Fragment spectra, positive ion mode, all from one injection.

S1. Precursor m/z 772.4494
strong (>30%): 145.0971 [C6H13N2O2+] 100.0756 [C5H10NO+] 367.2954 [C21H39N2O3+] 332.1239 [C16H18N3O5+]
medium (5-30%): 156.1019 [C8H14NO2+] 171.0763 [C7H11N2O3+] 406.1608 350.1346 [C16H20N3O6+] 223.2057 [C15H27O+] 206.0445 [C10H8NO4+] 385.3063 [C21H41N2O4+] 368.2988 333.1270 715.4872
weak (<5%): 381.3109 [C22H41N2O3+] 349.2849 [C21H37N2O2+] 127.0866 [C6H11N2O+] 388.1501 146.1004 123.0414 128.0705 617.5106
-> [M+H]+ of C40H61N5O10; a weak lead is CCCCCCCCCCCC(OC(=O)C(CCCCN(O)C(=O)CC)NC(=O)c1coc(-c2ccccc2O)n1)C(C)C(=O)NC1CCCCN(O)C1=O or something close to it. Likely class: Carboxylic acids and derivatives. Estimated probability 0.51. Retention time: 478 s.
Possible structures for C40H61N5O10 [M+H]+ (probability): CCCCCCCCCCCC(OC(=O)C(CCCCN(O)C(=O)CC)NC(=O)c1coc(-c2ccccc2O)n1)C(C)C(=O)NC1CCCCN(O)C1=O 26% | something else 74%

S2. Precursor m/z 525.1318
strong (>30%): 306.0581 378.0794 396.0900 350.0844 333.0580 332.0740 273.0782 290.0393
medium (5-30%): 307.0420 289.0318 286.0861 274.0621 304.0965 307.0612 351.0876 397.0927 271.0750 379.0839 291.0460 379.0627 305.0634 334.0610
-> Losses from the precursor: C5H7NO3 to 396.0900. Formula candidates: C26H25N2O8S+ (score 0.23, explains 100%). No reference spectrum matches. Retention time: 239 s.

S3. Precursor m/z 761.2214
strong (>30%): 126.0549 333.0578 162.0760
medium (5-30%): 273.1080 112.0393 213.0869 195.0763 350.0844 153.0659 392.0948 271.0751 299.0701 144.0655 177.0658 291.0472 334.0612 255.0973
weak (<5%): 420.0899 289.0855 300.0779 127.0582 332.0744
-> Small ions: 144.0655 C6H10NO3+, 112.0393 C5H6NO2+. Formula: undetermined. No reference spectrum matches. Retention time: 225 s.

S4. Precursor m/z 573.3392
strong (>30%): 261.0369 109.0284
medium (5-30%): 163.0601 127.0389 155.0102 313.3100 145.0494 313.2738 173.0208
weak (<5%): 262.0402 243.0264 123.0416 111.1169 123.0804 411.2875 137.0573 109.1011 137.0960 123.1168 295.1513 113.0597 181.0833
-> Formula candidates: C31H50NaO8+ (score 0.24, explains 100%). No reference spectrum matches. Retention time: 458 s.

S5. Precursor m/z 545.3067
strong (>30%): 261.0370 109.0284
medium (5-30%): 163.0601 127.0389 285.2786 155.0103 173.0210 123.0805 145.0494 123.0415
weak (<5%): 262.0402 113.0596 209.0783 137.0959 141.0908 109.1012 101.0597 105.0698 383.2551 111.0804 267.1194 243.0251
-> Small ions: 123.0805 C8H11O+. Formula candidates: C29H46NaO8+ (score 0.13, explains 100%). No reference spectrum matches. Retention time: 422 s.

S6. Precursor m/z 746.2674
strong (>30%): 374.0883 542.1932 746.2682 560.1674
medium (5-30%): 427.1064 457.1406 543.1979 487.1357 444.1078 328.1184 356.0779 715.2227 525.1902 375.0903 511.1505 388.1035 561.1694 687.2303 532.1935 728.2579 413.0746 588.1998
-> Formula: undetermined. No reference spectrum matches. Retention time: 37 s.

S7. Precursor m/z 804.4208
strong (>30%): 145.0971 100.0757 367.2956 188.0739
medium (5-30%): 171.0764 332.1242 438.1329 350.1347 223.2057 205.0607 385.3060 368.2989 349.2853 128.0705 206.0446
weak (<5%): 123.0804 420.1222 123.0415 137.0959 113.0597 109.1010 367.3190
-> Small ions: 171.0764 C7H11N2O3+, 145.0971 C6H13N2O2+. Formula: undetermined. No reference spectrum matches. Retention time: 481 s.

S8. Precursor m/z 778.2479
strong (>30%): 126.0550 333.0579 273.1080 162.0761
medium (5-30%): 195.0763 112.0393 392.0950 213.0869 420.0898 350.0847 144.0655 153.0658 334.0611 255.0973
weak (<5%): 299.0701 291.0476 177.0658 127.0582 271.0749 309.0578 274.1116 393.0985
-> Small ions: 144.0655 C6H10NO3+, 112.0393 C5H6NO2+. Formula: undetermined. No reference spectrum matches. Retention time: 225 s.

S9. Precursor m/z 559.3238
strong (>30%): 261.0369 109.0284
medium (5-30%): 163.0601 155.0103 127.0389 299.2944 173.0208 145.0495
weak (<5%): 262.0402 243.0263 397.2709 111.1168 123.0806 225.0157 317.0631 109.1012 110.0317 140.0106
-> Formula candidates: C30H48NaO8+ (score 0.55, explains 98%). The first would be C30H48O8 as [M+Na]+. If C30H48NaO8+: fragments: 299.2944 C19H39O2+, 261.0369 C11H10NaO6+, 173.0208 C8H6NaO3+, 163.0601 C6H11O5+, 145.0495 C6H9O4+, 127.0389 C6H7O3+, 109.0284 C6H5O2+. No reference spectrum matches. Retention time: 441 s.

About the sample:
Organism or sample type: Streptomyces sp.
MS platform: Q Exactive
Time: 14 days
Extract: methanol
Medium: ISP-2 agar
Material: culture extract
Method: C18 reversed phase, positive mode DDA, Q Exactive
Title: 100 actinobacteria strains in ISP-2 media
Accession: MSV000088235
